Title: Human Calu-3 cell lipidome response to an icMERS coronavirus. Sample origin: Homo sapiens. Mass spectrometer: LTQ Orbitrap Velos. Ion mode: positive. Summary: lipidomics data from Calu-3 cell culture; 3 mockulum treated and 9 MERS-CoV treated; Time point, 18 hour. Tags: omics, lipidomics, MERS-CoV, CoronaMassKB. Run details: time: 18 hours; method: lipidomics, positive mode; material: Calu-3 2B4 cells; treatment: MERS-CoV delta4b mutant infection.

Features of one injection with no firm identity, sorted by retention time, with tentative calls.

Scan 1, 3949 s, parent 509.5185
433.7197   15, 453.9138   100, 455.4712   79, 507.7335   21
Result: Reads as inorganic or metal-containing ion. (p = 0.65)

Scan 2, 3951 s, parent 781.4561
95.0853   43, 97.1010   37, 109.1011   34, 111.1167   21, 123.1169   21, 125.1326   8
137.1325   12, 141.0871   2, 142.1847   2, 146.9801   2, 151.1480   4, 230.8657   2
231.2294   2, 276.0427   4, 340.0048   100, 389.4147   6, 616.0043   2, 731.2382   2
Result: Small ions: 137.1325 C10H17+, 125.1326 C9H17+, 123.1169 C9H15+, 111.1167 C8H15+, 109.1011 C8H13+, 97.1010 C7H13+, 95.0853 C7H11+.

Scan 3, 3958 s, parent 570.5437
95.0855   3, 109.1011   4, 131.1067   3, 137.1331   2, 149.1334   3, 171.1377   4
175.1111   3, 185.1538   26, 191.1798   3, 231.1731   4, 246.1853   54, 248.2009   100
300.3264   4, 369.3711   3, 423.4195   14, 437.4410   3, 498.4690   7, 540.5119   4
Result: Ion formula probably C35H72NO4+. (p = 0.66).
Assigned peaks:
- 109.1011: C8H13+
- 171.1377: C10H19O2+
- 185.1538: C11H21O2+
- 248.2009: C16H26NO+
- 300.3264: C19H42NO+
- 423.4195: C28H55O2+

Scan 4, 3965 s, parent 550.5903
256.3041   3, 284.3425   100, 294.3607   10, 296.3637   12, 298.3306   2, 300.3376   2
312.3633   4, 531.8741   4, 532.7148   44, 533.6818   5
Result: Composition C37H76NO+; not identified further. This scan alone may not settle the call.

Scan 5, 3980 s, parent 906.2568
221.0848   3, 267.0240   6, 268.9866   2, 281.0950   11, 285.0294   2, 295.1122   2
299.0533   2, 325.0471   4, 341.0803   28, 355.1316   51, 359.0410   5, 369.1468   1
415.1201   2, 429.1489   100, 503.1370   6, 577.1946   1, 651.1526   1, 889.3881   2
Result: Reads as siloxane background ion. This scan alone may not settle the call. (p = 0.93)

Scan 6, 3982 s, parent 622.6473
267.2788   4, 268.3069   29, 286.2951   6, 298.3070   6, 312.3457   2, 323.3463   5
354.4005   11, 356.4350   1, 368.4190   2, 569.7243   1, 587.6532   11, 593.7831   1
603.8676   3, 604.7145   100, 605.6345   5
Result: Composition C41H84NO2+; not identified further. This scan alone may not settle the call. Some main peaks are unassigned, so the spectrum may be mixed.

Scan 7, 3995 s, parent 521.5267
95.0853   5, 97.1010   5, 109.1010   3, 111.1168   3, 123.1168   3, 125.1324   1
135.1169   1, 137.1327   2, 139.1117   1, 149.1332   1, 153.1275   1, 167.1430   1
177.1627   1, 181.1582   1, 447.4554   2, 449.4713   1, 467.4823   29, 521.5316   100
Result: Tentative formulas, best first: C35H69O2+ (score 0.83, explains 94%). Assuming C35H69O2+: main product ions: 467.4823 C31H63O2+, 449.4713 C31H61O+, 447.4554 C31H59O+, 167.1430 C11H19O+, 153.1275 C10H17O+, 149.1332 C11H17+, 139.1117 C9H15O+, 137.1327 C10H17+, 135.1169 C10H15+, 125.1324 C9H17+, 123.1168 C9H15+, 111.1168 C8H15+, 109.1010 C8H13+, 97.1010 C7H13+, 95.0853 C7H11+.

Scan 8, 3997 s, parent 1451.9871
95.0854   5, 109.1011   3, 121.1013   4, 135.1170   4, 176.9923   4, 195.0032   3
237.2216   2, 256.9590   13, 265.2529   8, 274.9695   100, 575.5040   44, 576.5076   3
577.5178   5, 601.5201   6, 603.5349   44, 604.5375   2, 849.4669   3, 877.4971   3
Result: C79H146NaO17P2+; most likely C79H146O17P2 as [M+Na]+. No structure assigned. Likely class: Glycerophospholipids. (p = 0.79).
Assigned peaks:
- 95.0854: C7H11+
- 176.9923: C3H7NaO5P+
- 256.9590: C3H8NaO8P2+
- 265.2529: C18H33O+
- 274.9695: C3H10NaO9P2+
